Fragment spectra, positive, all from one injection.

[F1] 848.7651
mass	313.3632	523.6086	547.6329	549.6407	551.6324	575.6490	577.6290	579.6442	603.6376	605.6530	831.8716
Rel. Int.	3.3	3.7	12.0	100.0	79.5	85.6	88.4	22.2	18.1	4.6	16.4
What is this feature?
Best ion formula, uncertain: C53H102NO6+. A better scan would help confirm this. It comes off at 71.0 min.

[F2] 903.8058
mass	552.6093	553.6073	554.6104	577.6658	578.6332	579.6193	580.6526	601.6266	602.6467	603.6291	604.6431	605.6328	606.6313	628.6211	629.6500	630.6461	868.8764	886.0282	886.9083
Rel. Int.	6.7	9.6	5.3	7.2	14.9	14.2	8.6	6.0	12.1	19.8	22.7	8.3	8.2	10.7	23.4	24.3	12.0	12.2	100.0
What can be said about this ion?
Best ion formula, uncertain: C56H107N2O6+. This ion alone may not settle the call. It comes off at 71.0 min.

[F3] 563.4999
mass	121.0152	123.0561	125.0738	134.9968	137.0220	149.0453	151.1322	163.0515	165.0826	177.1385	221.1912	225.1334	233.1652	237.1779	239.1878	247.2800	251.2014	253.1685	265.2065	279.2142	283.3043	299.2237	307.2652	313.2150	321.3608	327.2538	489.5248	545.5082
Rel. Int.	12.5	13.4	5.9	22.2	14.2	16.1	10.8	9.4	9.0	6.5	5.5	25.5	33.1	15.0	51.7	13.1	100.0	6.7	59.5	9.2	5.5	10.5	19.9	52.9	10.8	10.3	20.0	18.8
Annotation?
Best ion formula, uncertain: C36H67O4+. It comes off at 71.0 min.

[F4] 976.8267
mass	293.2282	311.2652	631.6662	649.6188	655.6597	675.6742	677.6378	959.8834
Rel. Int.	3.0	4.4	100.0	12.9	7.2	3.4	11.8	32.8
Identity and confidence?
The ion is C63H110NO6+. A better scan would help confirm this. It comes off at 71.0 min.

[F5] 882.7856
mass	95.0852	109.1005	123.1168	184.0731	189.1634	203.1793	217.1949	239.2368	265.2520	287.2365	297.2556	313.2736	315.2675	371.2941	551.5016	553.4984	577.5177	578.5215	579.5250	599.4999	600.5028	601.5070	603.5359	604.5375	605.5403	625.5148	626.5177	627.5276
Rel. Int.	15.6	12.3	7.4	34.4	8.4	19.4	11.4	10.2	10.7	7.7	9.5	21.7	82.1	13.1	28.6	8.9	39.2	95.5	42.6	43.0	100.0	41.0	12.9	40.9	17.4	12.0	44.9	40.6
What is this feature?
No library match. Formula: undetermined. Fragments with one fitting formula: 123.1168 C9H15+, 109.1005 C8H13+, 95.0852 C7H11+. It comes off at 71.1 min.

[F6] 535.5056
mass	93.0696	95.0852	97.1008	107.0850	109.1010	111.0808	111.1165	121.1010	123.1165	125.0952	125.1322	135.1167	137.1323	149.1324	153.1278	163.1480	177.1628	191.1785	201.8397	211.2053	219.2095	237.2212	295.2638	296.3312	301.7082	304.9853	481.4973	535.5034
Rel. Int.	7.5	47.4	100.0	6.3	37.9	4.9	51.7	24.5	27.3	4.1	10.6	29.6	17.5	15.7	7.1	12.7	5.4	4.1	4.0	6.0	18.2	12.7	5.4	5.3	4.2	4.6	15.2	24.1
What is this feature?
Best ion formula, uncertain: C35H67O3+. (p = 0.58). It comes off at 71.1 min.
Assigned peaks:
93.0696 C7H9+
95.0852 C7H11+
97.1008 C7H13+
107.0850 C8H11+
109.1010 C8H13+
111.0808 C7H11O+
111.1165 C8H15+
121.1010 C9H13+
123.1165 C9H15+
125.0952 C8H13O+
125.1322 C9H17+
135.1167 C10H15+
137.1323 C10H17+
149.1324 C11H17+
153.1278 C10H17O+
163.1480 C12H19+
177.1628 C13H21+
191.1785 C14H23+
211.2053 C14H27O+
219.2095 C16H27+
237.2212 C16H29O+
295.2638 C19H35O2+
481.4973 C32H65O2+ (C3H2O lost)
535.5034 C35H67O3+ (precursor)

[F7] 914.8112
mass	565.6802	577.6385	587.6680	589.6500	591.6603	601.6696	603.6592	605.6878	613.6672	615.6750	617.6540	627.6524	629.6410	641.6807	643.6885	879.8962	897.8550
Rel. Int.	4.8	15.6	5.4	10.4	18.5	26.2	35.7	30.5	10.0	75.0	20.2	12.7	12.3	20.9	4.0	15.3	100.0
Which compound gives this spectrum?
Best ion formula, uncertain: C58H108NO6+. It comes off at 71.2 min.

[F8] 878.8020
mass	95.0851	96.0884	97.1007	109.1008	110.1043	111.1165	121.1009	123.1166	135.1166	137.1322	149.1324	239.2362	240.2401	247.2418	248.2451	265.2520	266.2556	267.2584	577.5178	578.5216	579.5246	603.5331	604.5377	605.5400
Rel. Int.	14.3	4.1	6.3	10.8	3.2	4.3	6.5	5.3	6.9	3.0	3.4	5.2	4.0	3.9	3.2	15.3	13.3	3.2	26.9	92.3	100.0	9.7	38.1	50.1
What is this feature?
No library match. Formula: undetermined. Fragments with one fitting formula: 135.1166 C10H15+, 123.1166 C9H15+, 121.1009 C9H13+, 109.1008 C8H13+, 97.1007 C7H13+, 95.0851 C7H11+. It comes off at 71.2 min.

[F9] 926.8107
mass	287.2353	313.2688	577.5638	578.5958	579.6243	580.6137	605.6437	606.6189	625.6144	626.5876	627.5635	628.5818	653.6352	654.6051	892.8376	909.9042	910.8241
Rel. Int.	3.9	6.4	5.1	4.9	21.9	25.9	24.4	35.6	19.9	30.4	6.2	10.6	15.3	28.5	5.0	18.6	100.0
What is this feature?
Best ion formula, uncertain: C59H108NO6+. A better scan would help confirm this. It comes off at 71.2 min.

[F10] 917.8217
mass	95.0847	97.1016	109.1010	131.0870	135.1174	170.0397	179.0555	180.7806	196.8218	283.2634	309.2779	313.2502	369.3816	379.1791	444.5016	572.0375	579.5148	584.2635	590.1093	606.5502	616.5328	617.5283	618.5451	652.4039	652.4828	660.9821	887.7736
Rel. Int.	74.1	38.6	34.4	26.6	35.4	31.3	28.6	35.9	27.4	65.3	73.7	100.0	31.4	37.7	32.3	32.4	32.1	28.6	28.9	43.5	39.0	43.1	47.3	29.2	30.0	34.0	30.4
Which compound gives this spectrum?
Best ion formula, uncertain: C57H109N2O6+. A better scan would help confirm this. It comes off at 71.2 min.

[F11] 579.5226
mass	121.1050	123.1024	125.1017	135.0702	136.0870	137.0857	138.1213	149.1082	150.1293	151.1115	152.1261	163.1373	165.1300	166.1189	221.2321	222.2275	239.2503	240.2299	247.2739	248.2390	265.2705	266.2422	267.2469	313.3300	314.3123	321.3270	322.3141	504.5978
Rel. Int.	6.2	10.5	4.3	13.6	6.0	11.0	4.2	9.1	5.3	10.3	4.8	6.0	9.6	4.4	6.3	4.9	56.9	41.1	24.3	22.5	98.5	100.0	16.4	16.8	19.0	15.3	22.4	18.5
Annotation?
Best ion formula, uncertain: C37H69O4+. The selected precursor is its M+2 isotope peak. It comes off at 71.3 min.

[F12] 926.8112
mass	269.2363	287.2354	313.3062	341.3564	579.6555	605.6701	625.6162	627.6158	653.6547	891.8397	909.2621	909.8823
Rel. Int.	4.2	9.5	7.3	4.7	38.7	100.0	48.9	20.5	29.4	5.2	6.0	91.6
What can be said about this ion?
Best ion formula, uncertain: C59H108NO6+. It comes off at 71.3 min.

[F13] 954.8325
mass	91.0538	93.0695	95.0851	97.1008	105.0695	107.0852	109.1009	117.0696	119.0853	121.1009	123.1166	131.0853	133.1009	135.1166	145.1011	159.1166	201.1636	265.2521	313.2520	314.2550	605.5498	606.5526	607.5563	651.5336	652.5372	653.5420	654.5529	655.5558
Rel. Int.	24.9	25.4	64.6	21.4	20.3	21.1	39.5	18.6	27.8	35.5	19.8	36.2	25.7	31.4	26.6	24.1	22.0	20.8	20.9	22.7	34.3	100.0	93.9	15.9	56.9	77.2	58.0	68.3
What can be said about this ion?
Best ion formula, uncertain: C61H110NO6+. Class: Glycerolipids. The selected precursor is its M+2 isotope peak. (p = 0.88). It comes off at 71.3 min.

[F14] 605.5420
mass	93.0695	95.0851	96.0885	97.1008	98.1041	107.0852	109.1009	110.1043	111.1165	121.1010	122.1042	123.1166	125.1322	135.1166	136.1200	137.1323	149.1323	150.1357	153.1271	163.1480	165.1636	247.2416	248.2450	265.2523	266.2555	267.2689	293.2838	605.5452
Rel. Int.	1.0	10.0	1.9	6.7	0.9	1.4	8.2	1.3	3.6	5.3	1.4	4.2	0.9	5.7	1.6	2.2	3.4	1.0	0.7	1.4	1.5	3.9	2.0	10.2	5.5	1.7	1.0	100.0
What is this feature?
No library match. Formula: undetermined. Fragments with one fitting formula: 165.1636 C12H21+, 163.1480 C12H19+, 153.1271 C10H17O+, 149.1323 C11H17+, 137.1323 C10H17+, 135.1166 C10H15+, 125.1322 C9H17+, 123.1166 C9H15+, 121.1010 C9H13+, 111.1165 C8H15+, 109.1009 C8H13+, 107.0852 C8H11+, 97.1008 C7H13+, 95.0851 C7H11+, 93.0695 C7H9+. It comes off at 71.3 min.

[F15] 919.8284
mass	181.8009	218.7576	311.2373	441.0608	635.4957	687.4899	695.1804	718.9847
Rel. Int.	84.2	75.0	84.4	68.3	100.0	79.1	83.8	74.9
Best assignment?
Best ion formula, uncertain: C57H109N2O6+. The selected precursor is its M+2 isotope peak. It comes off at 71.4 min.

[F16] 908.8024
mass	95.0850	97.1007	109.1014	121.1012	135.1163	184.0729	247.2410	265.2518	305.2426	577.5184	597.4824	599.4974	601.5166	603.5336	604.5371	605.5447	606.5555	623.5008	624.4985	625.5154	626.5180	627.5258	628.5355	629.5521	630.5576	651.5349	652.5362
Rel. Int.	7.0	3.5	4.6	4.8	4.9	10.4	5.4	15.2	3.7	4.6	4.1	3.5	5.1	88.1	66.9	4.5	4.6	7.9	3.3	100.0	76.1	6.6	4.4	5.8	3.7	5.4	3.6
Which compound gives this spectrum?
Best ion formula, uncertain: C59H106NO5+. This ion alone may not settle the call. (p = 0.64). It comes off at 71.4 min.
Assigned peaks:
95.0850 C7H11+
109.1014 C8H13+
121.1012 C9H13+
135.1163 C10H15+
184.0729 C9H12O4+•
247.2410 C18H31+
265.2518 C18H33O+
577.5184 C37H69O4+
601.5166 C39H69O4+
603.5336 C39H71O4+
623.5008 C41H67O4+
625.5154 C41H69O4+
629.5521 C41H73O4+
651.5349 C43H71O4+

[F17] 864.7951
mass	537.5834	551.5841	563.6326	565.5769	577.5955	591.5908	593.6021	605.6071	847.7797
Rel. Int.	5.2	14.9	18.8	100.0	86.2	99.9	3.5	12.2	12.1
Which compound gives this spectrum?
Best ion formula, uncertain: C54H106NO6+. A better scan would help confirm this. It comes off at 71.5 min.

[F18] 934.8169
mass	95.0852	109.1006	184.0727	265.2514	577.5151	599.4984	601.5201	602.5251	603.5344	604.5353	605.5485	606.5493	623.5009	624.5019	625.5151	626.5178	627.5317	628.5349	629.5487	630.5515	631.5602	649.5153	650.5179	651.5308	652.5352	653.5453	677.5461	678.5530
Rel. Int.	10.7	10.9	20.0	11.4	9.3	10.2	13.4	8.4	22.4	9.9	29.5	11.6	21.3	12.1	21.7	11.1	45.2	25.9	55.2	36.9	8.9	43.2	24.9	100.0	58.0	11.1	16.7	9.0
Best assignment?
Best ion formula, uncertain: C61H108NO5+. It comes off at 71.5 min.
Assigned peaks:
95.0852 C7H11+
109.1006 C8H13+
184.0727 C9H12O4+•
265.2514 C18H33O+
601.5201 C39H69O4+
603.5344 C39H71O4+
605.5485 C39H73O4+
623.5009 C41H67O4+
627.5317 C41H71O4+
629.5487 C41H73O4+
649.5153 C43H69O4+
651.5308 C43H71O4+

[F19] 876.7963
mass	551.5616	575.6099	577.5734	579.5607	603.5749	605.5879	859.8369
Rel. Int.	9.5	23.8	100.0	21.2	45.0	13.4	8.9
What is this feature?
The ion is C55H106NO6+. A better scan would help confirm this. It comes off at 71.6 min.

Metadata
Species: Homo sapiens
MS platform: LTQ Orbitrap Velos
Method: lipidomics, positive mode
Time: 3 hours
Treatment: mock infection
Material: Calu-3 2B4 cells
Project: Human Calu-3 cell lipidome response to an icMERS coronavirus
